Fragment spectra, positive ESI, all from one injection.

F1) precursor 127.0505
127.0504	100	precursor
84.9598	37
110.0238	29	C5H4NO2+ (loss of NH3)
84.0445	8	C4H6NO+ (loss of HNCO)
109.0398	7	C5H5N2O+ (loss of H2O)
102.9703	7
56.9653	3
100.0244	3
100.0757	2
120.9810	2
105.0034	2
82.0289	2	C4H4NO+ (loss of CH3NO)
56.0500	2	C3H6N+ (loss of C2HNO2)
111.0271	1
85.9632	1
Assignment: Likely Thymine, Cc1cnc(O)nc1O (C5H6N2O2, [M+H]+). Likely class: Diazines. Retention time: 0.5 min.
Ranked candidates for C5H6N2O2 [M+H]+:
  Thymine, Cc1cnc(O)nc1O 0.88
  other 0.12

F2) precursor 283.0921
84.0445	100	C4H6NO+
130.0502	73	C5H8NO3+
154.0500	72	C7H8NO3+
266.0659	22	C12H12NO6+ (loss of NH3)
136.0397	14	C7H6NO2+
247.0714	12	C12H11N2O4+ (loss of 2 H2O)
265.0819	9	C12H13N2O5+ (loss of H2O)
283.0924	7	precursor
248.0554	7	C12H10NO5+ (loss of H2O + NH3)
255.9799	6
155.0533	5
85.0478	5
150.0776	4
151.0616	4
237.0870	4
131.0535	4
102.0550	4
237.9693	4
183.0768	3
267.0695	3
Assignment: Ion C12H15N2O6+, likely [M+H]+ of C12H14N2O6; structure open. Likely class: Carboxylic acids and derivatives. Retention time: 0.5 min.
Ranked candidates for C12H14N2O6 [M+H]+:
  NC(CCC(=O)Nc1ccc(O)c(C(=O)O)c1)C(=O)O 0.06
  NC(CCC(=O)Nc1cc(C(=O)O)ccc1O)C(=O)O (in silico) 0.04
  other 0.90

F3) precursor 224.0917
153.0422	100	C7H7NO3+•
180.0657	85	C9H10NO3+ (loss of C2H4O)
166.0500	58	C8H8NO3+ (loss of C3H6O)
152.0569	43
163.1230	37
148.0997	32
125.0712	17
162.0550	14	C9H8NO2+ (loss of C2H6O2)
101.0598	11	C5H9O2+
224.0916	9	precursor
206.0925	9
123.0919	9
208.0607	9	C10H10NO4+ (loss of CH4)
135.0317	6
138.0666	6
55.0547	5	C4H7+
167.0533	5
148.0395	5	C8H6NO2+ (loss of C3H8O2)
132.0811	4	C9H10N+ (loss of C2H4O4)
178.0864	4
178.0977	4
126.0552	4
81.0336	3
120.0810	3
Assignment: Ion C11H14NO4+, likely [M+H]+ of C11H13NO4; structure open. Retention time: 0.6 min.

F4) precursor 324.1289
145.0498	100	C6H9O4+
99.0441	94	C5H7O2+
69.0338	44	C4H5O+
152.0569	26
83.0493	24	C5H7O+
127.0393	18	C6H7O3+
117.0548	13	C5H9O3+
84.0809	9
81.0337	8	C5H5O+
85.0285	7	C4H5O2+
146.0532	7
72.0811	7
136.0761	6
70.0655	5
100.0475	5
91.0390	5	C3H7O3+
129.1025	5
111.0442	5	C6H7O2+
120.0446	5
146.0927	5
146.1178	4
97.0285	4	C5H5O2+
86.0965	4
291.0859	4
101.0598	3
324.1277	3	precursor
Assignment: Ion C12H22NO9+, likely [M+NH4]+ of C12H18O9; structure open. Retention time: 0.5 min.

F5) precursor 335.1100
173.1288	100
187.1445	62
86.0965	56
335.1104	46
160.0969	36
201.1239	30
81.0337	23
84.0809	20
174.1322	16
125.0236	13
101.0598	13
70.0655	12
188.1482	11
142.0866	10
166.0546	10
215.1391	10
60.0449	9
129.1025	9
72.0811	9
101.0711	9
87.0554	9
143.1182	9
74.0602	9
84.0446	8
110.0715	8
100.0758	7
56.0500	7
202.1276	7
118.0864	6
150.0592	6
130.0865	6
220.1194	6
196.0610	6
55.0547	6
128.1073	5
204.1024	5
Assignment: Small ions: 173.1288 C8H17N2O2+, 160.0969 C7H14NO3+, 143.1182 C7H15N2O+, 142.0866 C7H12NO2+, 130.0865 C6H12NO2+, 129.1025 C6H13N2O+, 128.1073 C7H14NO+, 125.0236 C6H5O3+, 118.0864 C5H12NO2+, 110.0715 C5H8N3+, 101.0711 C4H9N2O+, 101.0598 C5H9O2+, 100.0758 C5H10NO+, 87.0554 C3H7N2O+, 86.0965 C5H12N+, 84.0809 C5H10N+, 84.0446 C4H6NO+, 81.0337 C5H5O+, 74.0602 C3H8NO+, 72.0811 C4H10N+, 70.0655 C4H8N+, 60.0449 C2H6NO+, 56.0500 C3H6N+, 55.0547 C4H7+. Candidate ion formulas, none certain: C13H23N2O4S2+ 0.12. Retention time: 0.5 min.

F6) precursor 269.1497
269.1496	100	precursor
169.0973	24	C8H13N2O2+
69.0450	17	C3H5N2+
252.0867	14
101.0598	12	C5H9O2+
211.1080	7	C10H15N2O3+ (loss of C3H6O)
153.0411	7
234.0762	5
55.0547	5	C4H7+
226.0710	3
190.0502	3
208.0608	3
88.0758	3	C4H10NO+
83.0493	3	C5H7O+
166.0500	3	C8H8NO3+
192.0659	2	C10H10NO3+ (loss of C3H11NO)
152.0344	2	C7H6NO3+
172.0394	2
81.0337	2	C5H5O+
170.1006	2
126.1280	2	C8H16N+
174.0551	2	C10H8NO2+ (loss of C3H13NO2)
207.1131	2	C11H15N2O2+ (loss of C2H6O2)
137.0462	1
168.0656	1	C8H10NO3+
216.0654	1
253.0905	1
178.0499	1
197.0925	1	C9H13N2O3+ (loss of C4H8O)
70.0654	1	C4H8N+
59.0496	1	C3H7O+
82.0652	1
209.1288	1
251.1390	1
86.0965	1
188.0711	1
Assignment: Ion formula probably C13H21N2O4+. Retention time: 0.5 min.

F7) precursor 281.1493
84.0445	100	C4H6NO+
154.0500	48	C7H8NO3+
130.0502	44	C5H8NO3+
281.1492	44	precursor
150.0776	37
247.0714	28
81.0336	28	C5H5O+
101.0598	22	C5H9O2+
265.0819	21
120.0810	16	C8H10N+
166.0725	14
266.0659	14
181.0974	11	C9H13N2O2+
151.0617	10
136.0397	10	C7H6NO2+
55.0547	10	C4H7+
163.0866	9	C9H11N2O+
84.0809	7	C5H10N+
102.0551	7	C4H8NO2+
70.0654	6	C4H8N+
83.0493	5	C5H7O+
136.0622	5
264.0504	4
248.0555	4
95.0856	4	C7H11+
145.0762	4
264.1225	4
135.0920	4
237.0872	4
183.0768	4
86.0965	3
264.0861	3
85.0285	3
Assignment: Ion formula probably C14H21N2O4+. This scan alone may not settle the call. Retention time: 0.5 min.

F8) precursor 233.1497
74.0603	100	C3H8NO+
132.1022	34	C6H14NO2+
187.1445	26	C9H19N2O2+ (loss of CH2O2)
86.0965	25	C5H12N+
233.1493	13	precursor
56.0500	9	C3H6N+
215.1392	5	C10H19N2O3+ (loss of H2O)
101.0711	5	C4H9N2O+
81.0337	4
58.0656	3
75.0637	3
84.0445	3
188.1480	3
Assignment: Ion C10H21N2O4+, likely [M+H]+ of C10H20N2O4; structure open. Likely class: Carboxylic acids and derivatives. Retention time: 0.5 min.
Ranked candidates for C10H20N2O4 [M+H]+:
  Threonylleucine, CC(C)CC(NC(=O)C(N)C(C)O)C(=O)O 0.30
  Thr-Ile, CCC(C)C(NC(=O)C(N)C(C)O)C(=O)O 0.10
  other 0.60

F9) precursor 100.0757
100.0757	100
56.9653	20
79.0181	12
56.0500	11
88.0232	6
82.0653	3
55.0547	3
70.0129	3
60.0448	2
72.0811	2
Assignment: Ion formula C5H10NO+; adduct and structure open. This scan alone may not settle the call. Retention time: 0.6 min.

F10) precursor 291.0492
175.0020	100
291.0492	21	precursor
86.0965	18
157.1337	13
84.0809	11	C5H10N+
146.1179	10
220.0831	10
147.1211	10
70.0655	9	C4H8N+
72.0811	8	C4H10N+
81.0337	8	C5H5O+
110.0715	7	C5H8N3+
174.0390	7
96.0445	6	C5H6NO+
100.0758	6	C5H10NO+
195.1133	6
86.0602	5	C4H8NO+
177.0001	5
176.0054	5
158.1540	5
98.0601	5	C5H8NO+
120.0810	4	C8H10N+
159.0278	4
175.0224	4
129.1025	4
185.1289	4
126.0551	3
99.0440	3
130.0864	3
101.0599	3
84.0445	3
Assignment: [M+K]+ of C10H12N4O4; best candidate, uncertain: Deoxyinosine, O=c1[nH]cnc2c1ncn2C1CC(O)C(CO)O1. Retention time: 0.4 min.
Ranked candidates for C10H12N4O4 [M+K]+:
  Deoxyinosine, O=c1[nH]cnc2c1ncn2C1CC(O)C(CO)O1 0.54
  other 0.46

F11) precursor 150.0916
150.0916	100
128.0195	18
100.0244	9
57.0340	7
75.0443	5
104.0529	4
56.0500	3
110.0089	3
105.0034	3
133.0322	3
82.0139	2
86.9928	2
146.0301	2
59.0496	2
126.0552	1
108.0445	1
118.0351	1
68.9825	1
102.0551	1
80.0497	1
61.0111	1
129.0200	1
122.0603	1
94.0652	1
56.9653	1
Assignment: Ion formula C9H12NO+; adduct and structure open. Another ion of the same compound would help confirm this. Retention time: 0.5 min.

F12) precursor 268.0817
208.0608	100	C10H10NO4+ (loss of C2H4O2)
268.0817	98	precursor
211.1080	85
190.0502	54	C10H8NO3+ (loss of C2H6O3)
120.0810	53	C8H10N+
178.0501	51	C9H8NO3+ (loss of C3H6O3)
152.0569	45
226.0712	45	C10H12NO5+ (loss of C2H2O)
160.0394	40	C9H6NO2+
252.0867	32
250.0710	30	C12H12NO5+ (loss of H2O)
137.0462	27
88.0394	25	C3H6NO2+
232.0605	24	C12H10NO4+ (loss of 2 H2O)
154.0501	24	C7H8NO3+
188.0346	21	C10H6NO3+ (loss of C2H8O3)
234.0761	21
222.0762	20	C11H12NO4+ (loss of CH2O2)
172.0394	18	C10H6NO2+ (loss of C2H8O4)
250.1073	17
166.0500	16	C8H8NO3+
101.0598	15	C5H9O2+
134.0604	15	C8H8NO+
197.0926	15
81.0337	13	C5H5O+
146.0603	13	C9H8NO+
180.0658	13	C9H10NO3+ (loss of C3H4O3)
162.0550	12	C9H8NO2+
169.0973	12
152.0706	12	C8H10NO2+
234.0397	12	C11H8NO5+ (loss of CH6O)
164.0342	11	C8H6NO3+
153.0416	10	C7H7NO3+•
139.0870	10
204.0659	10	C11H10NO3+ (loss of CH2O2 + H2O)
136.0397	10	C7H6NO2+
Assignment: Ion C12H14NO6+, likely [M+H]+ of C12H13NO6; structure open. Retention time: 0.5 min.

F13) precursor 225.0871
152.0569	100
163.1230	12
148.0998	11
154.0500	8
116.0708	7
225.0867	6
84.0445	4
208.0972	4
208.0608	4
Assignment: Ion formula probably C10H13N2O4+. Retention time: 0.5 min.

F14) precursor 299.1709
69.0338	100	C4H5O+
111.0442	65	C6H7O2+
129.0549	52	C6H9O3+
83.0493	50	C5H7O+
101.0598	39	C5H9O2+
87.0441	33	C4H7O2+
85.0285	28	C4H5O2+
113.0598	23	C6H9O2+
143.0706	22	C7H11O3+
59.0496	21	C3H7O+
81.0337	20	C5H5O+
99.0441	16	C5H7O2+
205.1073	16	C9H17O5+ (loss of C3H10O3)
147.0654	13	C6H11O4+
61.0288	12	C2H5O2+
95.0492	12	C6H7O+
57.0340	12	C3H5O+
55.0547	11	C4H7+
187.0970	11	C9H15O4+
169.0861	11	C9H13O3+
173.0382	11
237.0871	9
164.0706	9
131.0706	9	C6H11O3+
70.0654	8
71.0495	8	C4H7O+
127.0756	8	C7H11O2+
166.0725	7
84.0809	7
91.0390	7	C3H7O3+
172.0719	7
209.1289	6
137.0463	6
86.0965	5
56.0500	5
163.0867	5
Assignment: Ion formula probably C12H27O8+. Retention time: 0.4 min.

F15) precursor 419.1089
401.0981	100	C19H17N2O8+ (loss of H2O)
419.1087	43	precursor
383.0876	31	C19H15N2O7+ (loss of 2 H2O)
402.1014	22
120.0810	14	C8H10N+
86.0965	9	C5H12N+
166.0865	9	C9H12NO2+
384.0908	6
74.0603	5	C3H8NO+
110.0714	4
72.0811	4
70.0654	3
84.0809	3
Assignment: Ion formula probably C19H19N2O9+. Retention time: 0.5 min.

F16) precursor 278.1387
278.1387	100	precursor
260.0781	16
70.0655	15	C4H8N+
81.0337	14	C5H5O+
232.0831	12
143.0706	10	C7H11O3+
97.0285	9	C5H5O2+
113.0599	9	C6H9O2+
85.0285	8	C4H5O2+
101.0598	6	C5H9O2+
150.0587	5
84.0809	4	C5H10N+
104.0529	4
133.0321	4
130.0866	3	C6H12NO2+
87.0441	3	C4H7O2+
59.0496	3	C3H7O+
86.0966	3	C5H12N+
84.0445	3	C4H6NO+
204.0885	2
96.0808	2	C6H10N+
260.1281	2	C15H18NO3+ (loss of H2O)
185.0813	2	C9H13O4+ (loss of C6H7N)
261.0811	2
123.0443	2	C7H7O2+
187.0997	2	C12H13NO+•
158.0601	2	C10H8NO+
111.0443	2	C6H7O2+
98.0965	2	C6H12N+
56.0500	2	C3H6N+
100.0758	2	C5H10NO+
103.0391	2	C4H7O3+
83.0493	2	C5H7O+
202.0730	2
214.0727	2
72.0811	1	C4H10N+
Assignment: Ion formula probably C15H20NO4+. This scan alone may not settle the call. Retention time: 0.5 min.

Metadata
Species: Homo sapiens
Acquired on: Q Exactive
Preparation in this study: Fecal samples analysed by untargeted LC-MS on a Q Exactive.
Material: feces
Clinical group: inflammatory bowel disease
Dataset: IBD Stool Samples Metabolomics
